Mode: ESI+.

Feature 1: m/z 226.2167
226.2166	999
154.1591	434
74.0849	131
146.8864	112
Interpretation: Ion formula probably C14H28NO+. Confidence 0.79. The spectrum may be mixed. Retention 25.0 min. Energy setting: 21.
Peak assignments: m/z 226.2166 precursor; m/z 154.1591 C10H20N+ loss of C4H8O

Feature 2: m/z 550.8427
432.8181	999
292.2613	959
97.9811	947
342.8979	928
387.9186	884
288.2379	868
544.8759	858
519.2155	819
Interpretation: Likely inorganic or metal-containing ion. Confidence 0.65. Retention 25.0 min. Energy setting: 21.

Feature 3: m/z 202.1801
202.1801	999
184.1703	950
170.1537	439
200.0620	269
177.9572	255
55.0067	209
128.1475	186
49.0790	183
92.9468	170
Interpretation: The ion is C11H24NO2+. A better scan would help confirm this. Confidence 0.98. The spectrum may be mixed. Retention 25.0 min. Energy setting: 21.
Ranked candidates for C11H23NO2 [M+H]+: 11-aminoundecanoicacid, NCCCCCCCCCCC(=O)O: 29%; something else: 71%
Peak assignments: m/z 202.1801 precursor; m/z 184.1703 C11H22NO+ loss of H2O; m/z 170.1537 C10H20NO+ loss of CH4O

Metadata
Source: Homo sapiens; human cytomegalovirus
Instrument: Thermo Orbitrap Exploris 240
Preparation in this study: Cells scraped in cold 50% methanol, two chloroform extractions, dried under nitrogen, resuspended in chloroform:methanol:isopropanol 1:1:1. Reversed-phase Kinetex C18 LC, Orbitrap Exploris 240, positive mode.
Run details: time: 72 hours post infection; material: cultured primary fibroblast cells; dose: 100 ug/mL; method: positive mode, reversed phase C18; strain: primary human foreskin fibroblasts (HFF); treatment: HCMV infection with phosphonoacetic acid
Data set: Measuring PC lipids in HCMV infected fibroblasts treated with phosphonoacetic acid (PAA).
